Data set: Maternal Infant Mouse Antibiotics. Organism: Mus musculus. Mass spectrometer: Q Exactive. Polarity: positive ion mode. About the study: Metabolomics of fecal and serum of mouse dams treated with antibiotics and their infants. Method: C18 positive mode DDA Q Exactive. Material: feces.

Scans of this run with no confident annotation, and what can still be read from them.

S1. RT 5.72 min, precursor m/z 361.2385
#1 55.055:348 = C4H7+
#2 57.070:956 = C4H9+
#3 69.070:327 = C5H9+
#4 95.086:138 = C7H11+
#5 97.101:864 = C7H13+
#6 99.081:175 = C6H11O+
#7 109.101:206 = C8H13+
#8 129.018:151 = C5H5O4+
#9 149.024:999 = C8H5O3+
#10 163.076:188 = C10H11O2+
Annotation: Likely formula C22H32O4 ([M+H]+, ion C22H33O4+). Estimated probability 0.83.

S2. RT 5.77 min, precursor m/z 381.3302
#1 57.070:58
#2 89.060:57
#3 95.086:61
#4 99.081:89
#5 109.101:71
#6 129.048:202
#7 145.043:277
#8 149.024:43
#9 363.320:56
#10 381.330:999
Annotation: Mass differences fit H2O to 363.320. Small ions: 109.101 C8H13+, 99.081 C6H11O+, 95.086 C7H11+, 89.060 C4H9O2+, 57.070 C4H9+.

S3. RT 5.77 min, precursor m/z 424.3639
#1 57.070:43 = C4H9+
#2 71.086:46 = C5H11+
#3 89.060:999
#4 90.063:42
#5 133.086:601
#6 151.097:52 = C6H15O4+
#7 177.112:71
#8 195.123:40
#9 239.149:499 = C10H23O6+
#10 240.153:60
Annotation: [M+NH4]+ of C22H46O6; probably Laureth-5, CCCCCCCCCCCCOCCOCCOCCOCCOCCO or a near isomer. Estimated probability 0.78.
Candidates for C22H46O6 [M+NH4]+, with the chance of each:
  Laureth-5, CCCCCCCCCCCCOCCOCCOCCOCCOCCO (49%)
  CCCCCCCCCCC(C)OCCOCCOCCOCCOCCO (17%)
  CCCCCCCCCC(CC)OCCOCCOCCOCCOCCO (9%)
  CCCCCCCC(CCCC)OCCOCCOCCOCCOCCO (4%)
  none of these (21%)

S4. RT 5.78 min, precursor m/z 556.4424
#1 87.044:43 = C4H7O2+
#2 89.060:999 = C4H9O2+
#3 90.063:40
#4 133.086:586 = C6H13O3+
#5 134.089:38
#6 177.112:133 = C8H17O4+
#7 371.228:120 = C16H35O9+
Annotation: [M+NH4]+ of C28H58O9; probably Octaethylene glycol monododecyl ether, CCCCCCCCCCCCOCCOCCOCCOCCOCCOCCOCCOCCO or a near isomer. Estimated probability 0.74.
Candidates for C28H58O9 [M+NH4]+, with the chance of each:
  Octaethylene glycol monododecyl ether, CCCCCCCCCCCCOCCOCCOCCOCCOCCOCCOCCOCCO (74%)
  none of these (26%)

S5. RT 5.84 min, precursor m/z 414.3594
#1 69.070:348 = C5H9+
#2 71.086:368 = C5H11+
#3 89.060:717
#4 95.086:518 = C7H11+
#5 109.101:999 = C8H13+
#6 121.065:919 = C8H9O+
#7 123.117:468 = C9H15+
#8 165.091:458 = C10H13O2+
#9 271.154:872
#10 379.321:475 = C24H43O3+ (H2O + NH3 lost)
Annotation: Ion formula probably C24H48NO4+. A better scan would help confirm this. Estimated probability 0.77.

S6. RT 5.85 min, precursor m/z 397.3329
#1 57.070:477 = C4H9+
#2 60.045:613
#3 69.070:398 = C5H9+
#4 81.070:335 = C6H9+
#5 83.086:303 = C6H11+
#6 95.086:567 = C7H11+
#7 97.101:326 = C7H13+
#8 109.101:999 = C8H13+
#9 123.117:439 = C9H15+
#10 149.024:840
Annotation: Likely formula C24H44O4 ([M+H]+, ion C24H45O4+). Estimated probability 0.78.

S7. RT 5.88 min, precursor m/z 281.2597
#1 57.070:56 = C4H9+
#2 69.070:84 = C5H9+
#3 81.070:82 = C6H9+
#4 83.086:87 = C6H11+
#5 95.086:127 = C7H11+
#6 97.101:63 = C7H13+
#7 109.101:93 = C8H13+
#8 140.107:95 = C8H14NO+
#9 197.165:174 = C11H21N2O+ (C6H12 lost)
#10 281.259:999 = precursor
Annotation: Ion formula probably C17H33N2O+. Estimated probability 0.64.

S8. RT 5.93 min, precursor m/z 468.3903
#1 57.070:170 = C4H9+
#2 71.086:147 = C5H11+
#3 89.060:999
#4 109.101:122 = C8H13+
#5 123.117:98 = C9H15+
#6 133.086:557
#7 149.024:95
#8 177.112:111
#9 195.123:127 = C8H19O5+
#10 283.176:247 = C12H27O7+
Annotation: [M+NH4]+ of C24H50O7; a weak lead is Hexaethylene glycol monododecyl ether, CCCCCCCCCCCCOCCOCCOCCOCCOCCOCCO or something close to it. Likely class: Organooxygen compounds. Estimated probability 0.53.
Candidates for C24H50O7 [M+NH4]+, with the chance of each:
  Hexaethylene glycol monododecyl ether, CCCCCCCCCCCCOCCOCCOCCOCCOCCOCCO (53%)
  none of these (47%)

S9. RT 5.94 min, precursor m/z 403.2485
#1 57.070:191 = C4H9+
#2 71.086:239 = C5H11+
#3 81.070:200 = C6H9+
#4 95.086:52 = C7H11+
#5 107.086:352 = C8H11+
#6 109.101:61 = C8H13+
#7 125.096:918 = C8H13O+
#8 126.100:92
#9 149.024:999 = C8H5O3+
#10 150.027:87
Annotation: Likely formula C24H34O5 ([M+H]+, ion C24H35O5+). Likely class: Benzene and substituted derivatives. Estimated probability 0.85.

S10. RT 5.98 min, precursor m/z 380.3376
#1 57.070:764 = C4H9+
#2 71.086:999 = C5H11+
#3 85.101:636 = C6H13+
#4 87.044:211 = C4H7O2+
#5 89.060:838
#6 129.048:611
#7 133.086:343
#8 145.043:894
#9 149.024:521
#10 195.123:438 = C8H19O5+
Annotation: [M+NH4]+ of C20H42O5; probably 3,6,9,12-Tetraoxatetracosan-1-ol, CCCCCCCCCCCCOCCOCCOCCOCCO or a near isomer. Estimated probability 0.79.
Candidates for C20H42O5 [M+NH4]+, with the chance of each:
  3,6,9,12-Tetraoxatetracosan-1-ol, CCCCCCCCCCCCOCCOCCOCCOCCO (22%)
  2-[2-[2-[2-(3-methylundecoxy)ethoxy]ethoxy]ethoxy]ethanol, CCCCCCCCC(C)CCOCCOCCOCCOCCO (7%)
  CC(C)CC(C)CC(CC(C)C)OCCOCCOCCOCCO (5%)
  2-[2-[2-[2-(5-methylundecoxy)ethoxy]ethoxy]ethoxy]ethanol, CCCCCCC(C)CCCCOCCOCCOCCOCCO (4%)
  2-[2-[2-[2-(4-methylundecoxy)ethoxy]ethoxy]ethoxy]ethanol, CCCCCCCC(C)CCCOCCOCCOCCOCCO (4%)
  none of these (58%)

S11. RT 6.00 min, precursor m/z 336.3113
#1 57.070:541 = C4H9+
#2 59.050:278 = C3H7O+
#3 71.086:481 = C5H11+
#4 83.086:158 = C6H11+
#5 85.101:403 = C6H13+
#6 89.060:999
#7 95.086:237 = C7H11+
#8 109.101:227 = C8H13+
#9 133.086:220
#10 151.097:793 = C6H15O4+
Annotation: [M+NH4]+ of C18H38O4; probably Triethylene Glycol Monododecyl Ether, CCCCCCCCCCCCOCCOCCOCCO or a near isomer. Estimated probability 0.76.
Candidates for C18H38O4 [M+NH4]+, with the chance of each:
  Triethylene Glycol Monododecyl Ether, CCCCCCCCCCCCOCCOCCOCCO (76%)
  2-[2-[2-(10-methylundecoxy)ethoxy]ethoxy]ethanol, CC(C)CCCCCCCCCOCCOCCOCCO (3%)
  none of these (21%)

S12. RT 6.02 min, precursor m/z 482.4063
#1 57.070:278 = C4H9+
#2 69.070:71 = C5H9+
#3 71.086:276 = C5H11+
#4 85.101:192 = C6H13+
#5 87.044:100 = C4H7O2+
#6 89.060:999
#7 109.101:88 = C8H13+
#8 133.086:528
#9 177.112:119
#10 283.176:283 = C12H27O7+
Annotation: Likely formula C25H52O7 ([M+NH4]+, ion C25H56NO7+). Likely class: Organooxygen compounds. Estimated probability 0.89.
Candidates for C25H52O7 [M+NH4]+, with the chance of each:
  CCCCCCCCCCCCCOCCOCCOCCOCCOCCOCCO (21%)
  CCCCCCCCCCCC(C)OCCOCCOCCOCCOCCOCCO (in silico) (12%)
  CC(C)CCCCCCCCCCOCCOCCOCCOCCOCCOCCO (3%)
  none of these (64%)

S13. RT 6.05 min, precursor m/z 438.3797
#1 57.070:405 = C4H9+
#2 71.086:423 = C5H11+
#3 85.101:255 = C6H13+
#4 87.044:100 = C4H7O2+
#5 89.060:999
#6 109.101:142 = C8H13+
#7 115.076:114 = C6H11O2+
#8 133.086:552
#9 149.024:335
#10 239.149:481 = C10H23O6+
Annotation: Ion formula probably C23H52NO6+. Estimated probability 0.53.
Candidates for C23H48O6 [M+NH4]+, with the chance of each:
  2-[2-[2-[2-(2-tridecoxyethoxy)ethoxy]ethoxy]ethoxy]ethanol, CCCCCCCCCCCCCOCCOCCOCCOCCOCCO (14%)
  none of these (86%)

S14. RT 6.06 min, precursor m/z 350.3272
#1 57.070:397 = C4H9+
#2 71.086:366 = C5H11+
#3 85.101:243 = C6H13+
#4 89.060:999
#5 109.101:74 = C8H13+
#6 133.086:200
#7 145.123:82 = C8H17O2+
#8 151.097:988 = C6H15O4+
#9 152.100:57
#10 333.300:79 = C19H41O4+ (NH3 lost)
Annotation: [M+NH4]+ of C19H40O4; a weak lead is 2-[2-(2-tridecoxyethoxy)ethoxy]ethanol, CCCCCCCCCCCCCOCCOCCOCCO or something close to it. Likely class: Organooxygen compounds. Estimated probability 0.58.
Candidates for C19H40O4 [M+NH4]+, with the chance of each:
  2-[2-(2-tridecoxyethoxy)ethoxy]ethanol, CCCCCCCCCCCCCOCCOCCOCCO (58%)
  2-[2-[2-(11-methyldodecoxy)ethoxy]ethoxy]ethanol, CC(C)CCCCCCCCCCOCCOCCOCCO (7%)
  none of these (35%)

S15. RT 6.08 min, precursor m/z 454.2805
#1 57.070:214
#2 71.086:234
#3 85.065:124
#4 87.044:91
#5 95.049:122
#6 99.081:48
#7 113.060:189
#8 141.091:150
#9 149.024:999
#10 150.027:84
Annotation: Ranked ion formulas (unconfirmed): C24H40NO7+ (score 0.87, explains 95%). Assuming C24H40NO7+: peaks explained: 149.024 C8H5O3+, 141.091 C8H13O2+, 113.060 C6H9O2+, 99.081 C6H11O+, 95.049 C6H7O+, 87.044 C4H7O2+, 85.065 C5H9O+, 71.086 C5H11+, 57.070 C4H9+.

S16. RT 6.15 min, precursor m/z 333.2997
#1 89.060:999
#2 90.063:43
#3 107.070:42 = C4H11O3+
#4 109.101:63 = C8H13+
#5 133.086:132
#6 151.097:610 = C6H15O4+
#7 152.100:40
Annotation: [M+H]+ of C19H40O4; a weak lead is 2-[2-(2-tridecoxyethoxy)ethoxy]ethanol, CCCCCCCCCCCCCOCCOCCOCCO or something close to it. Estimated probability 0.70.
Candidates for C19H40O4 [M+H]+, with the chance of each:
  2-[2-(2-tridecoxyethoxy)ethoxy]ethanol, CCCCCCCCCCCCCOCCOCCOCCO (70%)
  none of these (30%)

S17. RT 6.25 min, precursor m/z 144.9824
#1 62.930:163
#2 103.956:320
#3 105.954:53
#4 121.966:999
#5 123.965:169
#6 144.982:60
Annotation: Reads as inorganic or metal-containing ion. Estimated probability 0.80.

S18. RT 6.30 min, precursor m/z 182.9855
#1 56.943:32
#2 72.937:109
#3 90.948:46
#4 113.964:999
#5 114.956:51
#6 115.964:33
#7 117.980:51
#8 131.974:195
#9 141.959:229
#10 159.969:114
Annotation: Reads as inorganic or metal-containing ion. Estimated probability 0.80.

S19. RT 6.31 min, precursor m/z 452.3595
#1 57.070:129 = C4H9+
#2 71.086:175 = C5H11+
#3 73.029:324 = C3H5O2+
#4 87.044:113 = C4H7O2+
#5 89.060:999 = C4H9O2+
#6 133.086:704 = C6H13O3+
#7 149.024:679
#8 167.034:152
#9 239.149:755 = C10H23O6+
#10 240.153:92
Annotation: Likely formula C23H46O7 ([M+NH4]+, ion C23H50NO7+). Estimated probability 0.81.
Candidates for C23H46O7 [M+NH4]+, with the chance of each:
  CCCCCCCCCCCCOCCOCCOCCOCCOCCOC=O (in silico) (9%)
  C=CCCCCCCCCCOCCOCCOCCOCCOCCOCCO (7%)
  none of these (84%)

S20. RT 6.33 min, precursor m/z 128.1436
#1 55.055:38 = C4H7+ (C4H11N lost)
#2 67.055:49 = C5H7+ (C3H11N lost)
#3 69.070:126 = C5H9+ (C3H9N lost)
#4 70.066:45 = C4H8N+ (C4H10 lost)
#5 71.050:51
#6 72.081:112 = C4H10N+ (C4H8 lost)
#7 100.112:92 = C6H14N+ (C2H4 lost)
#8 109.101:122
#9 110.105:55
#10 128.144:999 = precursor
Annotation: Likely formula C8H17N ([M+H]+, ion C8H18N+). Estimated probability 0.82.

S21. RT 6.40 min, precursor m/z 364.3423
#1 57.070:61 = C4H9+
#2 71.086:48 = C5H11+
#3 73.029:999 = C3H5O2+
#4 85.101:32
#5 89.060:507
#6 133.086:87
#7 151.097:624 = C6H15O4+
#8 152.100:39
#9 161.081:65
#10 179.092:126
Annotation: [M+NH4]+ of C20H42O4; a weak lead is 2-[2-(2-tetradecoxyethoxy)ethoxy]ethanol, CCCCCCCCCCCCCCOCCOCCOCCO or something close to it. Estimated probability 0.68.
Candidates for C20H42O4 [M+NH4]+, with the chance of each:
  2-[2-(2-tetradecoxyethoxy)ethoxy]ethanol, CCCCCCCCCCCCCCOCCOCCOCCO (68%)
  none of these (32%)

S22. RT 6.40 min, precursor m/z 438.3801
#1 57.070:95 = C4H9+
#2 69.070:75 = C5H9+
#3 71.086:100 = C5H11+
#4 87.044:114 = C4H7O2+
#5 89.060:999
#6 95.086:86 = C7H11+
#7 109.101:101 = C8H13+
#8 133.086:634
#9 149.024:169
#10 239.149:667 = C10H23O6+
Annotation: Likely formula C23H48O6 ([M+NH4]+, ion C23H52NO6+). Likely class: Organooxygen compounds. Estimated probability 0.86.
Candidates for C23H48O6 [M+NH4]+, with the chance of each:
  2-[2-[2-[2-(2-tridecoxyethoxy)ethoxy]ethoxy]ethoxy]ethanol, CCCCCCCCCCCCCOCCOCCOCCOCCOCCO (13%)
  CCCCCCCCCCCC(C)OCCOCCOCCOCCOCCO (in silico) (8%)
  CCCCCCCC(CCCCC)OCCOCCOCCOCCOCCO (3%)
  none of these (76%)

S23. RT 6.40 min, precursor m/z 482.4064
#1 71.086:94 = C5H11+
#2 87.044:104 = C4H7O2+
#3 89.060:999
#4 90.063:69
#5 95.086:83 = C7H11+
#6 133.086:637
#7 177.112:134
#8 239.149:116 = C10H23O6+
#9 240.233:298 = C15H30NO+
#10 283.176:366 = C12H27O7+
Annotation: Ion formula probably C25H56NO7+. Estimated probability 0.85.

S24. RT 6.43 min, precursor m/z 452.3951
#1 89.060:999
#2 90.063:40
#3 133.086:687
#4 134.089:37
#5 151.097:59 = C6H15O4+
#6 177.112:86
#7 195.123:42 = C8H19O5+
#8 239.149:616 = C10H23O6+
#9 240.153:78
Annotation: [M+NH4]+ of C24H50O6; probably CCCCCCCCCCCCCCOCCOCCOCCOCCOCCO or a near isomer. Estimated probability 0.75.
Candidates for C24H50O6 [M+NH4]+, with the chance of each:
  CCCCCCCCCCCCCCOCCOCCOCCOCCOCCO (75%)
  none of these (25%)

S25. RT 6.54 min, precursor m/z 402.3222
#1 57.070:208 = C4H9+
#2 71.050:121 = C4H7O+
#3 71.086:179 = C5H11+
#4 101.060:555 = C5H9O2+
#5 109.101:109 = C8H13+
#6 111.044:759 = C6H7O2+
#7 127.112:751 = C8H15O+
#8 129.055:802 = C6H9O3+
#9 147.065:547 = C6H11O4+
#10 171.138:999 = C10H19O2+
Annotation: Likely formula C22H40O5 ([M+NH4]+, ion C22H44NO5+). Estimated probability 0.87.

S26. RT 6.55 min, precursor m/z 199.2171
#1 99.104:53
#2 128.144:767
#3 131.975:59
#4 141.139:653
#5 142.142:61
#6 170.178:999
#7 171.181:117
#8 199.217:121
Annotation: Ranked ion formulas (unconfirmed): C12H27N2+ (score 0.73, explains 70%). If right, neutral C12H26N2, [M+H]+. Assuming C12H27N2+: assigned ions: 141.139 C8H17N2+, 128.144 C8H18N+.

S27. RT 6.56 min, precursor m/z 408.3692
#1 57.070:252 = C4H9+
#2 59.050:105 = C3H7O+
#3 71.086:260 = C5H11+
#4 85.101:204 = C6H13+
#5 89.060:999
#6 133.086:447
#7 151.097:72 = C6H15O4+
#8 177.112:75
#9 195.123:583 = C8H19O5+
#10 391.342:138 = C22H47O5+ (NH3 lost)
Annotation: [M+NH4]+ of C22H46O5; a weak lead is 2-[2-[2-(2-tetradecoxyethoxy)ethoxy]ethoxy]ethanol, CCCCCCCCCCCCCCOCCOCCOCCOCCO or something close to it. Estimated probability 0.69.
Candidates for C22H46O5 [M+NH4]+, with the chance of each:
  2-[2-[2-(2-tetradecoxyethoxy)ethoxy]ethoxy]ethanol, CCCCCCCCCCCCCCOCCOCCOCCOCCO (69%)
  none of these (31%)

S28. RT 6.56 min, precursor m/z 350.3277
#1 57.070:294 = C4H9+
#2 81.070:245 = C6H9+
#3 87.044:191 = C4H7O2+
#4 89.060:999
#5 95.086:305 = C7H11+
#6 103.076:249 = C5H11O2+
#7 109.101:338 = C8H13+
#8 123.117:200 = C9H15+
#9 151.097:916 = C6H15O4+
#10 235.170:407
Annotation: [M+NH4]+ of C19H40O4; a weak lead is 2-[2-(2-tridecoxyethoxy)ethoxy]ethanol, CCCCCCCCCCCCCOCCOCCOCCO or something close to it. Estimated probability 0.51.
Candidates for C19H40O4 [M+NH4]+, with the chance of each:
  2-[2-(2-tridecoxyethoxy)ethoxy]ethanol, CCCCCCCCCCCCCOCCOCCOCCO (35%)
  2-[2-(2-tridecan-2-yloxyethoxy)ethoxy]ethanol, CCCCCCCCCCCC(C)OCCOCCOCCO (5%)
  2-[2-[2-(11-methyldodecoxy)ethoxy]ethoxy]ethanol, CC(C)CCCCCCCCCCOCCOCCOCCO (4%)
  none of these (56%)

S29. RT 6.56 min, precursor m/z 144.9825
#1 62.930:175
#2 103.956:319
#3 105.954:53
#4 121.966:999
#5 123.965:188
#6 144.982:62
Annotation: Reads as inorganic or metal-containing ion. Estimated probability 0.80.

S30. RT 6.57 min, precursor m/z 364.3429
#1 57.070:273 = C4H9+
#2 71.086:255 = C5H11+
#3 85.101:165 = C6H13+
#4 89.060:999
#5 90.063:39
#6 107.070:47 = C4H11O3+
#7 133.086:256
#8 151.097:694 = C6H15O4+
#9 152.100:44
#10 347.316:89 = C20H43O4+ (NH3 lost)
Annotation: [M+NH4]+ of C20H42O4; a weak lead is 2-[2-(2-tetradecoxyethoxy)ethoxy]ethanol, CCCCCCCCCCCCCCOCCOCCOCCO or something close to it. Estimated probability 0.59.
Candidates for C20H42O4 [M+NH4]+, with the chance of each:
  2-[2-(2-tetradecoxyethoxy)ethoxy]ethanol, CCCCCCCCCCCCCCOCCOCCOCCO (59%)
  none of these (41%)

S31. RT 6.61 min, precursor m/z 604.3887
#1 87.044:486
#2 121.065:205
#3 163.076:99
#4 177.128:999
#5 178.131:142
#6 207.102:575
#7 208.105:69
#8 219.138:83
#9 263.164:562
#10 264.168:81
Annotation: Small ions: 121.065 C8H9O+, 87.044 C4H7O2+.

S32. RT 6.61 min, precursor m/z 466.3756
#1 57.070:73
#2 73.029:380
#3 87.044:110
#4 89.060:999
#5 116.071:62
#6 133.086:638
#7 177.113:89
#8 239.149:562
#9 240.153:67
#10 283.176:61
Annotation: Small ions: 133.086 C6H13O3+, 116.071 C5H10NO2+, 89.060 C4H9O2+, 87.044 C4H7O2+, 73.029 C3H5O2+, 57.070 C4H9+. Ranked ion formulas (unconfirmed): C24H52NO7+ (score 0.34, explains 90%).

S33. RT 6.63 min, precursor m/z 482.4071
#1 87.044:49 = C4H7O2+
#2 89.060:999
#3 95.086:68 = C7H11+
#4 109.101:99 = C8H13+
#5 123.117:72 = C9H15+
#6 133.086:574
#7 134.089:54
#8 177.112:154
#9 283.176:381 = C12H27O7+
#10 284.179:50
Annotation: Likely formula C25H52O7 ([M+NH4]+, ion C25H56NO7+). Estimated probability 0.84.
Candidates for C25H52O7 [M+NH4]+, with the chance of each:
  CCCCCCCCCCCCCOCCOCCOCCOCCOCCOCCO (13%)
  CCCCCCCCCCCC(C)OCCOCCOCCOCCOCCOCCO (in silico) (7%)
  none of these (80%)

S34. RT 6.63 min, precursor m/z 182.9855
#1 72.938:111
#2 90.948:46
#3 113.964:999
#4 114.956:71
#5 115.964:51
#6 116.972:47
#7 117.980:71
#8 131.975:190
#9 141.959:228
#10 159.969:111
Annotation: Reads as inorganic or metal-containing ion. Estimated probability 0.80.
